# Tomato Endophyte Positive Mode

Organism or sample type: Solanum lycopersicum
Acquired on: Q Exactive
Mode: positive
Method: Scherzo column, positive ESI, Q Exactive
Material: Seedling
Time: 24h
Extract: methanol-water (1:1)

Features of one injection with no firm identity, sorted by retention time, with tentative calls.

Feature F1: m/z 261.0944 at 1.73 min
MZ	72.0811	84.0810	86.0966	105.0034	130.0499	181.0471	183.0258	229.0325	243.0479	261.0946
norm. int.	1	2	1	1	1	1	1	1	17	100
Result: Small ions: 86.0966 C5H12N+, 84.0810 C5H10N+.

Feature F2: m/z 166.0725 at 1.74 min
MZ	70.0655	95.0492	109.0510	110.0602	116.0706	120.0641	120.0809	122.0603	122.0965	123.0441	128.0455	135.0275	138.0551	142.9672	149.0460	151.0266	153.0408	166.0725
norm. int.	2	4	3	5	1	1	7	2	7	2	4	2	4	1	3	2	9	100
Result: Likely formula C6H7N5O ([M+H]+, ion C6H8N5O+).

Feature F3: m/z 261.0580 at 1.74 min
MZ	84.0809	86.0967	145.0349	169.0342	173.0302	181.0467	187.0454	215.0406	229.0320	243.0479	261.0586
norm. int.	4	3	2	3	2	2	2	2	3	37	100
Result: Neutral losses: H2O to 243.0479.

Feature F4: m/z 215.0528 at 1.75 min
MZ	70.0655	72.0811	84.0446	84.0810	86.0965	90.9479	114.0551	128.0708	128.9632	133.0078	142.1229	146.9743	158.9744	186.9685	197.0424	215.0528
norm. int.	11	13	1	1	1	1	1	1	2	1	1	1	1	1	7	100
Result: Ranked ion formulas (unconfirmed): C5H15N2O3S2+, score 0.33. Neutral losses: H2O to 197.0424. Small ions: 84.0446 C4H6NO+.

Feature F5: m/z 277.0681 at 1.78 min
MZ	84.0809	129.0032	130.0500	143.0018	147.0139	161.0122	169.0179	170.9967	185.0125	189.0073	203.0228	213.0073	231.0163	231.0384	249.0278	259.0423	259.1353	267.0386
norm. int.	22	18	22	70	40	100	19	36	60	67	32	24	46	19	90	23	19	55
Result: Probably not a sample metabolite as such: calcium adduct ion, CaC6H18N2O6Na+. Confidence 0.56.

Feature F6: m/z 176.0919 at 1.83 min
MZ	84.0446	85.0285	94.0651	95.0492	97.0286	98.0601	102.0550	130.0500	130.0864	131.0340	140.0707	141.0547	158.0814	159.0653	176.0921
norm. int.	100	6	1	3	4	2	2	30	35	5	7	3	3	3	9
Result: Likely Poly(gamma-ethyl L-glutamate), CCOC(=O)CCC(N)C(=O)O (C7H13NO4, [M+H]+). Confidence 0.77.
Possible structures for C7H13NO4 [M+H]+ (probability): 0.77 Poly(gamma-ethyl L-glutamate), CCOC(=O)CCC(N)C(=O)O; 0.23 other
Peaks: 84.0446 C4H6NO+ loss of C3H8O3; 85.0285 C4H5O2+ loss of C3H9NO2; 130.0500 C5H8NO3+ loss of C2H6O; 130.0864 C6H12NO2+ loss of CH2O2; 131.0340 C5H7O4+ loss of C2H7N; 140.0707 C7H10NO2+ loss of 2 H2O; 176.0921 C7H14NO4+ (precursor)

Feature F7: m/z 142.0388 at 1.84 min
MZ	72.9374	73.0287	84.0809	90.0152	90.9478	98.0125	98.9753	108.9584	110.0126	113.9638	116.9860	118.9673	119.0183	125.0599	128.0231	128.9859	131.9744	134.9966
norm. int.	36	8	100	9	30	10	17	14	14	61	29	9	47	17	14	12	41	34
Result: Neutral losses: CH4O to 110.0126. Small ions: 73.0287 C3H5O2+.

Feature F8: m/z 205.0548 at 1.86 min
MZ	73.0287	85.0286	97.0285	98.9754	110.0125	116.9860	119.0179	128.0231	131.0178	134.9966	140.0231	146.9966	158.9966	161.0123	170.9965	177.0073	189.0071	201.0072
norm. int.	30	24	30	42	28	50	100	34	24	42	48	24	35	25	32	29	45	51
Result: Small ions: 97.0285 C5H5O2+, 85.0286 C4H5O2+, 73.0287 C3H5O2+.
